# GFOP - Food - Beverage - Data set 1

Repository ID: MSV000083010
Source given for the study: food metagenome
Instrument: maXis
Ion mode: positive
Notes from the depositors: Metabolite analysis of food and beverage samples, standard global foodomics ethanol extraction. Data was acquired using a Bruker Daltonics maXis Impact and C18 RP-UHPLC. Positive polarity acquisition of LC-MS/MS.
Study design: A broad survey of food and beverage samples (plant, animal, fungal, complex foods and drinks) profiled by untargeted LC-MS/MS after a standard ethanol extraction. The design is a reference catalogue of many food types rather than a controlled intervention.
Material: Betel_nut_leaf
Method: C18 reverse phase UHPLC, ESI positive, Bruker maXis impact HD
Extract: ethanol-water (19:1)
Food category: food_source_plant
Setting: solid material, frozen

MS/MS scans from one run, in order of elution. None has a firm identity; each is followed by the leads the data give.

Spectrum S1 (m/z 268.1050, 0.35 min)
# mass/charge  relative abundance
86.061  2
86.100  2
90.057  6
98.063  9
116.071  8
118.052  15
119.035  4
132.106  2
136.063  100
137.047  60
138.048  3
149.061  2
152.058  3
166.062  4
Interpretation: Neutral losses: C5H8O4 to 136.063. [M+H]+ of C10H13N5O4, probably Adenosine, Nc1ncnc2c1ncn2C1OC(CO)C(O)C1O. Class: Purine nucleosides.
Candidates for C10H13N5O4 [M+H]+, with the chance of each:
Adenosine, Nc1ncnc2c1ncn2C1OC(CO)C(O)C1O (0.80)
not listed (0.20)

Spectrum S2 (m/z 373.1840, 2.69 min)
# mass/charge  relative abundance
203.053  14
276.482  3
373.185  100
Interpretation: C16H30NaO8+; most likely C16H30O8 as [M+Na]+. No structure assigned. This scan alone may not settle the call.

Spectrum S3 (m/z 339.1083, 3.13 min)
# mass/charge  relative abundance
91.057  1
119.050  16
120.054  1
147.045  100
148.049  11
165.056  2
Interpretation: [M+H]+ of C16H18O8; a weak lead is 4-P-Coumaroylquinic acid, O=C(C=Cc1ccc(O)cc1)OC1C(O)CC(O)(C(=O)O)CC1O or something close to it.
Candidates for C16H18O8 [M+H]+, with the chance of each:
O=C(C=Cc1ccc(O)cc1)OC1CC(O)(C(=O)O)CC(O)C1O (0.30)
4-P-Coumaroylquinic acid, O=C(C=Cc1ccc(O)cc1)OC1C(O)CC(O)(C(=O)O)CC1O (0.12)
not listed (0.58)

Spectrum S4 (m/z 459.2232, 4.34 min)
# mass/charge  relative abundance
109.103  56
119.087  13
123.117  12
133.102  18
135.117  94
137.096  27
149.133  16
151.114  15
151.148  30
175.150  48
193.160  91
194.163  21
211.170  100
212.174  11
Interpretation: Neutral losses: C12H20O10 to 135.117. [M+H]+ of C22H34O10; a weak lead is CC1=CC(=O)CC(C)(C)C1CCC(C)OC1OC(COC(=O)CC(=O)O)C(O)C(O)C1O or something close to it. Class: Fatty Acyls.
Candidates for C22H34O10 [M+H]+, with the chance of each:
CC1=CC(=O)CC(C)(C)C1CCC(C)OC1OC(COC(=O)CC(=O)O)C(O)C(O)C1O (0.68)
not listed (0.32)

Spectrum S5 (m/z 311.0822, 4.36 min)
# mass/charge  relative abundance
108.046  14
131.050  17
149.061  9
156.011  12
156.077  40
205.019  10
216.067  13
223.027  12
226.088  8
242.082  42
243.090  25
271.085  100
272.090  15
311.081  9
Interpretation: Ion formula C12H15N4O4S+; adduct and structure open. Class: Benzene and substituted derivatives. This scan alone may not settle the call.

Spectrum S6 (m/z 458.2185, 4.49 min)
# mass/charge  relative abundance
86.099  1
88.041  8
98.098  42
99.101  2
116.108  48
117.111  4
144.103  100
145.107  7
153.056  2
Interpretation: Low-mass fragments fit 98.098 C6H12N+, 88.041 C3H6NO2+. Candidate ion formulas, none certain: C25H32NO7+ (score 0.66, explains 79%); C22H36NO7S+ (score 0.11, explains 87%). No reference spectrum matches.

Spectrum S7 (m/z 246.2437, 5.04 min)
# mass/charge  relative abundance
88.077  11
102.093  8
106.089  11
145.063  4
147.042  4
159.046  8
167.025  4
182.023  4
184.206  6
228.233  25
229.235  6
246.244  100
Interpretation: Neutral losses: H2O to 228.233. Ion formula C14H32NO2+; adduct and structure open. Class: Fatty Acyls. This scan alone may not settle the call.

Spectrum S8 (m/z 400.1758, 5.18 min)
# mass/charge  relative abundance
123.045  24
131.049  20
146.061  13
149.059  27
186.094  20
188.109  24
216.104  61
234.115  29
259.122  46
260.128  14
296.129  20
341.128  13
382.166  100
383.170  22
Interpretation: Neutral losses: H2O to 382.166. Ion formula probably C22H26NO6+.

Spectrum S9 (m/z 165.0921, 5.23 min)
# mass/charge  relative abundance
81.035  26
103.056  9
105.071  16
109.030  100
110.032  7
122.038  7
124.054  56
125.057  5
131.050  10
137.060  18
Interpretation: Neutral losses: C4H8 to 109.030, C2H4O2 to 105.071. C10H13O2+; most likely C10H12O2 as [M+H]+. No structure assigned.

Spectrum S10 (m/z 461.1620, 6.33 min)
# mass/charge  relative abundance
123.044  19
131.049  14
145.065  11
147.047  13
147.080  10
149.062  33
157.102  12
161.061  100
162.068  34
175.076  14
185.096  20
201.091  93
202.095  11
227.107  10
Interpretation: Ion formula probably C27H25O7+.

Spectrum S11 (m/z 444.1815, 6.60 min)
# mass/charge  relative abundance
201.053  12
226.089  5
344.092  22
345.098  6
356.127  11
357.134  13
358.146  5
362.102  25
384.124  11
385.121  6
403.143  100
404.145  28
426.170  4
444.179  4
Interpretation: Ion formula probably C27H26NO5+.

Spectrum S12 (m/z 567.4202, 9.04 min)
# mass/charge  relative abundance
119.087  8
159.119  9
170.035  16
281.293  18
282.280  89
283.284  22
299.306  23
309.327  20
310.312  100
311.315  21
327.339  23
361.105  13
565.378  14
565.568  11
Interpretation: Low-mass fragments fit 159.119 C12H15+, 119.087 C9H11+. Formula: undetermined. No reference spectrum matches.

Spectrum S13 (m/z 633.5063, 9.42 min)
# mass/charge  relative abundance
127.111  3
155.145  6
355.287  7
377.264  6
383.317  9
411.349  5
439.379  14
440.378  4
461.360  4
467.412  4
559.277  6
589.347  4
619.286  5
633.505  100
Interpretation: Candidate ion formulas, none certain: C34H69N2O8+ (score 0.11, explains 55%). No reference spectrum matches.

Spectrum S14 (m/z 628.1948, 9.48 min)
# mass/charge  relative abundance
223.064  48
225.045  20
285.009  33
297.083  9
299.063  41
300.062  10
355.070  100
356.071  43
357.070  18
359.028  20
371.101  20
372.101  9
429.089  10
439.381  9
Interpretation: Reads as siloxane background ion.

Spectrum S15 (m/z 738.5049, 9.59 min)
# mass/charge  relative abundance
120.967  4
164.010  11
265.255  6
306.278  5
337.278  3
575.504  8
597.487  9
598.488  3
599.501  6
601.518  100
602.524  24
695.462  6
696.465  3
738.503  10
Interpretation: C39H74NNaO8P+; most likely C39H74NO8P as [M+Na]+. No structure assigned.

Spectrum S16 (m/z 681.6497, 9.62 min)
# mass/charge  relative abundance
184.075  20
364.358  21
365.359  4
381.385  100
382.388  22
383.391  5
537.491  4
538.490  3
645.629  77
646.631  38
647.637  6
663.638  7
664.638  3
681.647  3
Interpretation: Neutral losses: 2 H2O to 645.629. [M+H]+ of C42H84N2O4; a weak lead is CCCCCCC(O)CCCCCCCCCCC(=O)NCCCCCCNC(=O)CCCCCCCCCCC(O)CCCCCC or something close to it.
Candidates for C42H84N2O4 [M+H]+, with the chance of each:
CCCCCCC(O)CCCCCCCCCCC(=O)NCCCCCCNC(=O)CCCCCCCCCCC(O)CCCCCC (0.51)
CCCCCCCCC(O)CCCCCCCCC(=O)NCCCCCCNC(=O)CCCCCCCCC(O)CCCCCCCC (0.04)
not listed (0.45)

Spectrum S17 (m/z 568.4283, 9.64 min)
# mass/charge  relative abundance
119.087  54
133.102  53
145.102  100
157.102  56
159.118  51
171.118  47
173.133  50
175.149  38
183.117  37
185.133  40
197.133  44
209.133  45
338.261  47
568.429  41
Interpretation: Low-mass fragments fit 133.102 C10H13+, 119.087 C9H11+. Candidate ion formulas, none certain: C36H59NO2P+ (score 0.09, explains 100%). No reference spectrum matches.

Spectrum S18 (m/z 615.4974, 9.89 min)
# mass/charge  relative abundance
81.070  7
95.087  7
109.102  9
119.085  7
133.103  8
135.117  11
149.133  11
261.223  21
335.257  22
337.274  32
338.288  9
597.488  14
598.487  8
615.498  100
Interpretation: Neutral losses: H2O to 597.488. Ion formula probably C39H67O5+.

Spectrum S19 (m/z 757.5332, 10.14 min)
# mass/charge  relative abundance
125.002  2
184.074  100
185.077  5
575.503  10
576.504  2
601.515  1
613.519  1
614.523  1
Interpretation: A weak lead: SM 39:9;O2, C44H73N2O6P, [M+H]+.

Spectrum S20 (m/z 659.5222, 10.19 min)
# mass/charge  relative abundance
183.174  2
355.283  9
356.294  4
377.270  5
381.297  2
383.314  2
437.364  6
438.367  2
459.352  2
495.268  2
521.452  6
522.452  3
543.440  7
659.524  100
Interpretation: C39H72NaO6+; most likely C39H72O6 as [M+Na]+. No structure assigned.

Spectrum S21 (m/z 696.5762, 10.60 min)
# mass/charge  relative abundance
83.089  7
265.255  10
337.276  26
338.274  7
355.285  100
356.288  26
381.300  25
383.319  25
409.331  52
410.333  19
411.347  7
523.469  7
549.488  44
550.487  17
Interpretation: Ion formula probably C41H78NO7+.

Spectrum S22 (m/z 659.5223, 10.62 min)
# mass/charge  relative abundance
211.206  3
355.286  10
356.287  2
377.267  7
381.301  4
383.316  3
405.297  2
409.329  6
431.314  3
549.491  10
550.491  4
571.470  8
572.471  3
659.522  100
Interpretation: Ion formula probably C39H72NaO6+.

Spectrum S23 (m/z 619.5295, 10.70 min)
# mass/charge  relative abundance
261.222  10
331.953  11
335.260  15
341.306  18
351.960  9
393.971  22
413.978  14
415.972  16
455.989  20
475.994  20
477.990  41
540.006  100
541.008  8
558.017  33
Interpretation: Ion formula probably C39H71O5+. Some main peaks are unassigned, so the spectrum may be mixed.

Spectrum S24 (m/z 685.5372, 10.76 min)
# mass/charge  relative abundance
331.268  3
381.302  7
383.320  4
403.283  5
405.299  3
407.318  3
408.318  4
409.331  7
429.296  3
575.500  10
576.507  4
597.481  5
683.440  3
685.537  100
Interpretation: Ion formula C41H74NaO6+; adduct and structure open. Class: Glycerolipids.

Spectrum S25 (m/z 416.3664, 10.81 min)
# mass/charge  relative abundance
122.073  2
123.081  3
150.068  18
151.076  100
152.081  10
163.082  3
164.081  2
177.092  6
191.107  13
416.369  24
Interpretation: Candidate ion formulas, none certain: C26H46N3O+ (score 0.14, explains 79%). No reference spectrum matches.

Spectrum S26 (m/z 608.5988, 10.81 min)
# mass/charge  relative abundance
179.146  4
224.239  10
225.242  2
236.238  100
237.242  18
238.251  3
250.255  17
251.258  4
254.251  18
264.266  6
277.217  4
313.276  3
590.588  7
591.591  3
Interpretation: A weak lead: Cer 39:1;O2, C39H77NO3, [M+H]+.

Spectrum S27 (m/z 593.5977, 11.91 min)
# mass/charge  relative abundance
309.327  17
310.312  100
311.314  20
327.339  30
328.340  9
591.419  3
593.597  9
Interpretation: [M+H]+ of C38H76N2O2; probably CCCCCCCCCCCCCCCCCC(=O)NCCNC(=O)CCCCCCCCCCCCCCCCC or a near isomer. Class: Fatty Acyls.
Candidates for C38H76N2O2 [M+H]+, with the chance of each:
CCCCCCCCCCCCCCCCCC(=O)NCCNC(=O)CCCCCCCCCCCCCCCCC (0.75)
not listed (0.25)

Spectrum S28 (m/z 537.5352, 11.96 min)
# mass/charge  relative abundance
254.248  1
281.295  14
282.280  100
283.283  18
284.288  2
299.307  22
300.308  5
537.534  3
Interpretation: [M+H]+ of C34H68N2O2; a weak lead is N-[2-(hexadecanoylamino)ethyl]hexadecanamide, CCCCCCCCCCCCCCCC(=O)NCCNC(=O)CCCCCCCCCCCCCCC or something close to it. Class: Fatty Acyls.
Candidates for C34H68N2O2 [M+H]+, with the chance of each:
N-[2-(hexadecanoylamino)ethyl]hexadecanamide, CCCCCCCCCCCCCCCC(=O)NCCNC(=O)CCCCCCCCCCCCCCC (0.68)
not listed (0.32)

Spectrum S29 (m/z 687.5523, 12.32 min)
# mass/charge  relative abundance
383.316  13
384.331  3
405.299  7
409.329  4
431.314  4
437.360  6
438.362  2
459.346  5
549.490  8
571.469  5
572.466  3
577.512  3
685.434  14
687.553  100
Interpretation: Ion formula C41H76NaO6+; adduct and structure open. Class: Glycerolipids.
